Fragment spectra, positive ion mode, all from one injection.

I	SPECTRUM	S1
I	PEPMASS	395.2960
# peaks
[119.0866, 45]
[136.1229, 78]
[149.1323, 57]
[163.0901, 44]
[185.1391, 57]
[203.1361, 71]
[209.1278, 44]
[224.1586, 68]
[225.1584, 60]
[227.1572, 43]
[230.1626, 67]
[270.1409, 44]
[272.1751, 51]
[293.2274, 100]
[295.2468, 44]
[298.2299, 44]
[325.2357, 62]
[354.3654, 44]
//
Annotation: Best ion formula, uncertain: C27H39O2+. Retention time: 399 s.

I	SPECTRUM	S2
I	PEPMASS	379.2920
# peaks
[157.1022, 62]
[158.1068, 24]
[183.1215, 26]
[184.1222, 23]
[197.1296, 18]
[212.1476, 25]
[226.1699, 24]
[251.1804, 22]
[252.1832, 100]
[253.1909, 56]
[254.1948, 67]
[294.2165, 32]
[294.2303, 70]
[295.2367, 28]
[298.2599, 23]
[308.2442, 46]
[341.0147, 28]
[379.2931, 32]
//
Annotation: Small ions: 157.1022 C12H13+. No confident formula. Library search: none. Retention time: 394 s.

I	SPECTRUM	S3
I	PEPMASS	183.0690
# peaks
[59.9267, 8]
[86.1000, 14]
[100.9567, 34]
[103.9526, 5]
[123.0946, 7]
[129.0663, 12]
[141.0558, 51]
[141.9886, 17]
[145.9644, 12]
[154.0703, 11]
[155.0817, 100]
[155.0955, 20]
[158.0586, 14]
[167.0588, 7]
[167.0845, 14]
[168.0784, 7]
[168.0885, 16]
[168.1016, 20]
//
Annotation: No confident formula. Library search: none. Retention time: 403 s.

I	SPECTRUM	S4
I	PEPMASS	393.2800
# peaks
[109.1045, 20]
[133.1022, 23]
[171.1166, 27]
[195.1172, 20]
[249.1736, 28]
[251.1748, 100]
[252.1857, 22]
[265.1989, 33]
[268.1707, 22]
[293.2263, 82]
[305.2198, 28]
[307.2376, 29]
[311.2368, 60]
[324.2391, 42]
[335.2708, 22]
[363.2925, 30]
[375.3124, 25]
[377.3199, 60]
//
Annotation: Best ion formula, uncertain: C27H37O2+. Retention time: 400 s.

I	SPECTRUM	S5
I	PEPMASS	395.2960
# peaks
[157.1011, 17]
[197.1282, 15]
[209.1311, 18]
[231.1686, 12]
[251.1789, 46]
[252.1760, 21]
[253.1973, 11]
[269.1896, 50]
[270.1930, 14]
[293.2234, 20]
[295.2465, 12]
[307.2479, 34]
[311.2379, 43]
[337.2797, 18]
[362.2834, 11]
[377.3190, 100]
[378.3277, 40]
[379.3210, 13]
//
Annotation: Best ion formula, uncertain: C27H39O2+. Retention time: 401 s.

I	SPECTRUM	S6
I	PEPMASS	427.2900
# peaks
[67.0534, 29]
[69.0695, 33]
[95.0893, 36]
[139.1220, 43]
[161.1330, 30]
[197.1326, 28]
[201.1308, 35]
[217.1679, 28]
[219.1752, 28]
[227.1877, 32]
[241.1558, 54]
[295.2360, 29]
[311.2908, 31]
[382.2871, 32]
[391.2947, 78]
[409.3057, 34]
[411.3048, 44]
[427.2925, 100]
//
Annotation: Small ions: 161.1330 C12H17+, 69.0695 C5H9+. No confident formula. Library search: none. Retention time: 397 s.

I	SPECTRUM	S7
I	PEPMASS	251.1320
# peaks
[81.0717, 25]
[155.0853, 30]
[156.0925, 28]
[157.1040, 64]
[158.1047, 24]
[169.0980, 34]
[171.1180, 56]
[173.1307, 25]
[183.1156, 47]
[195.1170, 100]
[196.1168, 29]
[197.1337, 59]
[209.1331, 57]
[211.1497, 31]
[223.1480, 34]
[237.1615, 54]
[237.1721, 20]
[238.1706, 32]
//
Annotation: Small ions: 171.1180 C13H15+. No confident formula. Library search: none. Retention time: 402 s.

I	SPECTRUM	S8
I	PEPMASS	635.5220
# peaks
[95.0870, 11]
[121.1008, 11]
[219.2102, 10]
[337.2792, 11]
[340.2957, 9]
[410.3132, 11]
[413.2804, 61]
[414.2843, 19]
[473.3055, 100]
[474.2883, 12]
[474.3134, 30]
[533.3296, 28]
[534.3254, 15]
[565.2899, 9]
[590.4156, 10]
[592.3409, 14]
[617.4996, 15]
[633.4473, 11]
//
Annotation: Small ions: 121.1008 C9H13+. No confident formula. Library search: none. Retention time: 393 s.

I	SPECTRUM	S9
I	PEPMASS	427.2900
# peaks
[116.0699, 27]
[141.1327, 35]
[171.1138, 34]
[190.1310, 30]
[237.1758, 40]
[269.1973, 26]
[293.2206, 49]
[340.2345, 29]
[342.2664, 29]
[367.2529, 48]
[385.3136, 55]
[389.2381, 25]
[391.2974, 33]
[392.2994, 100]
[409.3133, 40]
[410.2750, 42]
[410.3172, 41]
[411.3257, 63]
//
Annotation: No confident formula. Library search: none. Retention time: 397 s.

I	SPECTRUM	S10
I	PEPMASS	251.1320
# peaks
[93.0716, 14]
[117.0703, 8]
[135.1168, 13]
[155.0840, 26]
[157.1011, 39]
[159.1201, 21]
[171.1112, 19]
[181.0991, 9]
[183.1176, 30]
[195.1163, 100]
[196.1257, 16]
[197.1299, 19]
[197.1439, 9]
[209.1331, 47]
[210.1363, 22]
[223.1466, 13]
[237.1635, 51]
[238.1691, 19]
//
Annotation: Small ions: 157.1011 C12H13+, 135.1168 C10H15+, 117.0703 C9H9+. No confident formula. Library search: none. Retention time: 403 s.

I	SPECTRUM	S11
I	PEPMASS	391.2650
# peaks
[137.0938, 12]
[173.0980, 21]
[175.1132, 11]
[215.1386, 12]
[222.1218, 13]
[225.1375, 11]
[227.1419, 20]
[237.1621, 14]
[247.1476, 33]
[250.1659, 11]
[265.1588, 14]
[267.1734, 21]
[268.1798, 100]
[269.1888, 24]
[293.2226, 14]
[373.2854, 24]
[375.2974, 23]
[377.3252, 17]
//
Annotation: No confident formula. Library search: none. Retention time: 395 s.

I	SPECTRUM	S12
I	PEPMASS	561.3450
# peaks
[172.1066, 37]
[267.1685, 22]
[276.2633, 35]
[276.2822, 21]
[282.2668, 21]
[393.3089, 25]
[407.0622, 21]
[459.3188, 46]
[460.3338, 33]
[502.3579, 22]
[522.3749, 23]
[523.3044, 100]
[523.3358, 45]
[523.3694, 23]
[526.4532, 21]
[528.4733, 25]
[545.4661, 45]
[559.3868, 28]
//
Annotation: No confident formula. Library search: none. Retention time: 393 s.

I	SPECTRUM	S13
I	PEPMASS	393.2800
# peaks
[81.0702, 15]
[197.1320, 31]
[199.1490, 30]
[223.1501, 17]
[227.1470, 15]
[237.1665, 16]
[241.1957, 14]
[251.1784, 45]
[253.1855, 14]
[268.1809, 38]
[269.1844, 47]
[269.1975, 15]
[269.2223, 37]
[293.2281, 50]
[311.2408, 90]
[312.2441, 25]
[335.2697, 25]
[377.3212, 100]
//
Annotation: Small ions: 81.0702 C6H9+. No confident formula. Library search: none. Retention time: 401 s.

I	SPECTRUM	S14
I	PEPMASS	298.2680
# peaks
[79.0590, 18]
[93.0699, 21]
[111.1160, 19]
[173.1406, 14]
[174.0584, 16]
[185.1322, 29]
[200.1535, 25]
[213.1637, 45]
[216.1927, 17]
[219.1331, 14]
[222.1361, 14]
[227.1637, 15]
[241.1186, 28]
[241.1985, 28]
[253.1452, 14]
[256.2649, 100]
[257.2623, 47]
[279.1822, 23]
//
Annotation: Small ions: 93.0699 C7H9+. No confident formula. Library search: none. Retention time: 397 s.

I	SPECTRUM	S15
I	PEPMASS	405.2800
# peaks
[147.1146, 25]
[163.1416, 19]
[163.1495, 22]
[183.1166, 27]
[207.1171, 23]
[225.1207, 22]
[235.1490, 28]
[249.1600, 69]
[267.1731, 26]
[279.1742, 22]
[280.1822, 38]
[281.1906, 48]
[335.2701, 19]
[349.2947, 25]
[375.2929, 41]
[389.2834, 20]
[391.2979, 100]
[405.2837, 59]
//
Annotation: No confident formula. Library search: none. Retention time: 393 s.

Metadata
Organism or sample type: Lecanicillium psalliotae
Mass spectrometer: Xevo TQ MS
Study design: Pure cultures of the hyperparasitic fungus Lecanicillium psalliotae were grown on different solid substrates (oats, brown rice, white rice, coffee) to compare their metabolite profiles. Runs include blanks and a pooled QC.
Medium: brown rice
Strain: H35
Data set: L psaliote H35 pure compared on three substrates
Keywords: Hyperparasite fungi
